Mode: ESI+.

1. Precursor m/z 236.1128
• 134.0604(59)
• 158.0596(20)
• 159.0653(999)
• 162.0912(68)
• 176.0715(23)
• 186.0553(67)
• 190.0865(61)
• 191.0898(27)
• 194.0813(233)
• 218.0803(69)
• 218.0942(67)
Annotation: [M+NH4]+ of C9H14O6, probably triacetin, CC(=O)OCC(COC(C)=O)OC(C)=O. Class: Glycerolipids. tR 340 s.
Annotated peaks: 159.0653 = C7H11O4+ (loss of C2H7NO2)
Chance of each structure for C9H14O6 [M+NH4]+: triacetin, CC(=O)OCC(COC(C)=O)OC(C)=O 86% | something else 14%

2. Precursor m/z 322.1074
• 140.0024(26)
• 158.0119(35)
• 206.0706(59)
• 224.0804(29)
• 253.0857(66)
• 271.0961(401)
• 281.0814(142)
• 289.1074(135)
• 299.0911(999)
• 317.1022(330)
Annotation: Reads as metal adduct ion. tR 341 s.

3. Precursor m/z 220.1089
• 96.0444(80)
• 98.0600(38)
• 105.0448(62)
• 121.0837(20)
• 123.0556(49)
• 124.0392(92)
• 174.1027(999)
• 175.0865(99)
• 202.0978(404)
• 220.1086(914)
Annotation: [M+H]+ of C11H13N3O2, probably N-(2-oxopiperidin-3-yl)pyridine-2-carboxamide, O=C(NC1CCCNC1=O)c1ccccn1. tR 341 s.
Annotated peaks: 96.0444 = C5H6NO+ (loss of C6H8N2O) | 105.0448 = C6H5N2+ (loss of C5H9NO2) | 123.0556 = C6H7N2O+ (loss of C5H7NO) | 124.0392 = C6H6NO2+ (loss of C5H8N2) | 174.1027 = C10H12N3+ (loss of CH2O2) | 175.0865 = C10H11N2O+ (loss of CH3NO) | 202.0978 = C11H12N3O+ (loss of H2O) | 220.1086 = C11H14N3O2+ precursor
Chance of each structure for C11H13N3O2 [M+H]+: N-(2-oxopiperidin-3-yl)pyridine-2-carboxamide, O=C(NC1CCCNC1=O)c1ccccn1 75% | something else 25%

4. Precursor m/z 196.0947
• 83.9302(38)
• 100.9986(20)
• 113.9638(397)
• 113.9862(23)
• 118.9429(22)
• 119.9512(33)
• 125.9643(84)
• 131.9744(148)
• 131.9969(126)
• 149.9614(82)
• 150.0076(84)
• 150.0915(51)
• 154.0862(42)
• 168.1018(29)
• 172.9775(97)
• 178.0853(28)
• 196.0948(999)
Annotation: Ion formula C8H15NNaO3+; adduct and structure open. This ion alone may not settle the call. tR 342 s.

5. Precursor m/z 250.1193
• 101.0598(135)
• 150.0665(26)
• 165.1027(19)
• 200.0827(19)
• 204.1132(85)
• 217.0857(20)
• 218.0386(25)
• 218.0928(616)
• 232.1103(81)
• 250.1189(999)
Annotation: Tentatively Oxibendazole, CCCOc1ccc2nc(NC(=O)OC)[nH]c2c1 (C12H15N3O3, [M+H]+). tR 342 s.
Annotated peaks: 101.0598 = C5H9O2+ (loss of C7H7N3O) | 150.0665 = C7H8N3O+ (loss of C5H8O2) | 204.1132 = C11H14N3O+ (loss of CH2O2) | 218.0928 = C11H12N3O2+ (loss of CH4O) | 250.1189 = C12H16N3O3+ precursor
Chance of each structure for C12H15N3O3 [M+H]+: Oxibendazole, CCCOc1ccc2nc(NC(=O)OC)[nH]c2c1 52% | COC(=O)CCCNc1ccc2[nH]c(=O)[nH]c2c1 8% | something else 40%

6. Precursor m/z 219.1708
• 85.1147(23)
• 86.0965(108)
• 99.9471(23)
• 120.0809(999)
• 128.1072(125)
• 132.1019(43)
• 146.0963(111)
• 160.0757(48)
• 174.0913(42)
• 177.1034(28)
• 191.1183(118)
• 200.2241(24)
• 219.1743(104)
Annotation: Ion formula probably C10H23N2O3+. tR 343 s.
Annotated peaks: 86.0965 = C5H12N+ (loss of C5H11NO3) | 120.0809 = C8H10N+ (loss of C2H13NO3) | 128.1072 = C7H14NO+ (loss of C3H9NO2) | 132.1019 = C6H14NO2+ (loss of C4H9NO)

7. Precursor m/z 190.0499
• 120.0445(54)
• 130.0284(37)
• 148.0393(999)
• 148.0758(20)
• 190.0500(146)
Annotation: Tentatively 1-Acetylisatin, CC(=O)N1C(=O)C(=O)c2ccccc21 or a related isomer (C10H7NO3, [M+H]+). tR 343 s.
Annotated peaks: 120.0445 = C7H6NO+ (loss of C3H2O2) | 148.0393 = C8H6NO2+ (loss of C2H2O) | 190.0500 = C10H8NO3+ precursor
Chance of each structure for C10H7NO3 [M+H]+: 1-Acetylisatin, CC(=O)N1C(=O)C(=O)c2ccccc21 39% | (2-oxoindol-3-yl) acetate, CC(=O)OC1=c2ccccc2=NC1=O 5% | something else 56%

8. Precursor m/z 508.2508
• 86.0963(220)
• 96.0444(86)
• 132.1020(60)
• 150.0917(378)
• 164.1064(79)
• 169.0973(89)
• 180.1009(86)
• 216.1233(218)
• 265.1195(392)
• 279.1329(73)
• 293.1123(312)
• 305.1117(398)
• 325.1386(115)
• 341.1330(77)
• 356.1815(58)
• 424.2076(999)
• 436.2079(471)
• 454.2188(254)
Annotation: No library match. No confident formula. Mass differences fit 3 H2O to 454.2188. Small ions: 169.0973 C8H13N2O2+, 150.0917 C9H12NO+, 132.1020 C6H14NO2+, 96.0444 C5H6NO+, 86.0963 C5H12N+. Often a marker: 86.0963 (leucine or isoleucine immonium); isomers are possible. tR 344 s.

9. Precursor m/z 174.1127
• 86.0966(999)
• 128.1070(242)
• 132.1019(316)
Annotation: Tentatively N-acetyl-l-leucine, CC(=O)NC(CC(C)C)C(=O)O or a related isomer (C8H15NO3, [M+H]+). Class: Carboxylic acids and derivatives. tR 345 s.
Annotated peaks: 86.0966 = C5H12N+ (loss of C3H4O3) | 128.1070 = C7H14NO+ (loss of CH2O2) | 132.1019 = C6H14NO2+ (loss of C2H2O)
Chance of each structure for C8H15NO3 [M+H]+: N-acetyl-l-leucine, CC(=O)NC(CC(C)C)C(=O)O 63% | N-Acetyl-allo-isoleucine, CCC(C)C(NC(C)=O)C(=O)O 6% | N-acetyl-d-norleucine, CCCCC(NC(C)=O)C(=O)O 6% | something else 25%

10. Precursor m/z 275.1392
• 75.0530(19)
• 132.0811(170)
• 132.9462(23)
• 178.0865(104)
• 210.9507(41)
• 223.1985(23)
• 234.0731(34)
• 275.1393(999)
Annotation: Ion formula probably C15H19N2O3+. tR 346 s.
Annotated peaks: 132.0811 = C9H10N+ (loss of C6H9NO3) | 178.0865 = C10H12NO2+ (loss of C5H7NO) | 275.1393 = C15H19N2O3+ precursor
Chance of each structure for C15H18N2O3 [M+H]+: O=C(O)C1CCCN1C(=O)C1Cc2ccccc2CN1 12% | O=C(O)C1Cc2ccccc2CN1C(=O)C1CCCN1 4% | something else 84%

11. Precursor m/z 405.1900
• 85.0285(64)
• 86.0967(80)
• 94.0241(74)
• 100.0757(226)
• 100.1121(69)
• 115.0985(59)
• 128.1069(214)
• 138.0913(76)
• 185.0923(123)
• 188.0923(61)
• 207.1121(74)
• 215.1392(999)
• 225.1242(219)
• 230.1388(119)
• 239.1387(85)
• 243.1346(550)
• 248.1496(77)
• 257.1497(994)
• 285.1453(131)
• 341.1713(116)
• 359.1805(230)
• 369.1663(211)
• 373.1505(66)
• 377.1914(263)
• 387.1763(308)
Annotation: Ion C17H29N2O9+, likely [M+H]+ of C17H28N2O9; structure open. tR 351 s.
Annotated peaks: 85.0285 = C4H5O2+ | 86.0967 = C5H12N+ | 100.0757 = C5H10NO+ | 100.1121 = C6H14N+ | 128.1069 = C7H14NO+ | 138.0913 = C8H12NO+ | 185.0923 = C8H13N2O3+ | 188.0923 = C8H14NO4+ | 207.1121 = C11H15N2O2+ (loss of C6H14O7) | 215.1392 = C10H19N2O3+ (loss of C7H10O6) | 225.1242 = C11H17N2O3+ (loss of C6H12O6) | 230.1388 = C11H20NO4+ (loss of C6H9NO5) | 239.1387 = C12H19N2O3+ (loss of C5H10O6) | 243.1346 = C11H19N2O4+ (loss of C6H10O5) | 248.1496 = C11H22NO5+ (loss of C6H7NO4) | 257.1497 = C12H21N2O4+ (loss of C5H8O5) | 285.1453 = C13H21N2O5+ (loss of C4H8O4) | 341.1713 = C16H25N2O6+ (loss of CH2O2 + H2O) | 359.1805 = C16H27N2O7+ (loss of CH2O2) | 369.1663 = C17H25N2O7+ (loss of 2 H2O) | 377.1914 = C16H29N2O8+ (loss of CO) | 387.1763 = C17H27N2O8+ (loss of H2O)

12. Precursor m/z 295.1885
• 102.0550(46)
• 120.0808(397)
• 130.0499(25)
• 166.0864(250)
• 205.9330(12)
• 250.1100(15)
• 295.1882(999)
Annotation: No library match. No confident formula. Small ions: 120.0808 C8H10N+, 102.0550 C4H8NO2+. Often a marker: 120.0808 (phenylalanine immonium); isomers are possible. tR 357 s.

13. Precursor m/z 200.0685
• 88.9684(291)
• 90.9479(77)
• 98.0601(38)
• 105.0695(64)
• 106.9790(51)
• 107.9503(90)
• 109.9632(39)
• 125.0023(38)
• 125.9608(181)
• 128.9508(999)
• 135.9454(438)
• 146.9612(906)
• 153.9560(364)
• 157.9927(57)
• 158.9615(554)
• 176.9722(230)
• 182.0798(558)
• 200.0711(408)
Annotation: Ion formula C10H11NNaO2+; adduct and structure open. This ion alone may not settle the call. Some main peaks are unassigned, so the spectrum may be mixed. tR 361 s.

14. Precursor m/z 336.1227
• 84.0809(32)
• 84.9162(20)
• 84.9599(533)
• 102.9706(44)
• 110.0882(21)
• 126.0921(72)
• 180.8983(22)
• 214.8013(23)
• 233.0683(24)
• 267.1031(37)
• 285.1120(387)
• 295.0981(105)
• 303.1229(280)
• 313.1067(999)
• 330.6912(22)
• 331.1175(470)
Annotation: Probably not a sample metabolite as such: calcium adduct ion, CaC14H22N3O4+. tR 364 s.

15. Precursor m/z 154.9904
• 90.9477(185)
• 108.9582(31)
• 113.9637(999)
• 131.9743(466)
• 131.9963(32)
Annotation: Reads as inorganic or metal-containing ion. tR 365 s.

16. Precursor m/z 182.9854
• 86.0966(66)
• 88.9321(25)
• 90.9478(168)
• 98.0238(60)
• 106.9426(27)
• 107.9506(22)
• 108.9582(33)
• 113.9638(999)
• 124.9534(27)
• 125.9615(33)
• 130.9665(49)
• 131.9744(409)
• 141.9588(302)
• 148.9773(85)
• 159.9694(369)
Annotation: Reads as inorganic or metal-containing ion. tR 368 s.

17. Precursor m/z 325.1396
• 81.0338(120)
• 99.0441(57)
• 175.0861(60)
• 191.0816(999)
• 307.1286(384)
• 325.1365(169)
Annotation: [M+H]+ of C15H20N2O6, probably Quinoxalinedione + 2Methyl +, Cc1cc2[nH]c(=O)c(=O)n(CC(O)C(O)C(O)CO)c2cc1C. Class: Diazanaphthalenes. tR 369 s.
Annotated peaks: 81.0338 = C5H5O+ | 99.0441 = C5H7O2+ | 175.0861 = C10H11N2O+ (loss of C5H10O5) | 191.0816 = C10H11N2O2+ (loss of C5H10O4) | 307.1286 = C15H19N2O5+ (loss of H2O) | 325.1365 = C15H21N2O6+ precursor
Chance of each structure for C15H20N2O6 [M+H]+: Quinoxalinedione + 2Methyl +, Cc1cc2[nH]c(=O)c(=O)n(CC(O)C(O)C(O)CO)c2cc1C 84% | something else 16%

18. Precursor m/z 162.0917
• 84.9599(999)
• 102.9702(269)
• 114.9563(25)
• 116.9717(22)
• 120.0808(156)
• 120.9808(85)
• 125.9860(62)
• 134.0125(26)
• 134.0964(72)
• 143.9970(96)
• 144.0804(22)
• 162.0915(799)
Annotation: Ion formula probably C10H12NO+. Some main peaks are unassigned, so the spectrum may be mixed. tR 370 s.

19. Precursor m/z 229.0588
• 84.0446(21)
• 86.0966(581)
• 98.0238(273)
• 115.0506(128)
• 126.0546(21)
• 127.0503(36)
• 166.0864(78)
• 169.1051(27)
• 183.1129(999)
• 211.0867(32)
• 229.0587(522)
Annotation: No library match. No confident formula. Small ions: 115.0506 C4H7N2O2+, 98.0238 C4H4NO2+. tR 371 s.

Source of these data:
Organism: Fusarium culmorum
MS platform: Q-Exactive
Preparation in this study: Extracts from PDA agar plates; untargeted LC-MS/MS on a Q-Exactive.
Treatment: monoculture
Medium: PDA agar
Study: Fusarium - Serratia Interaction
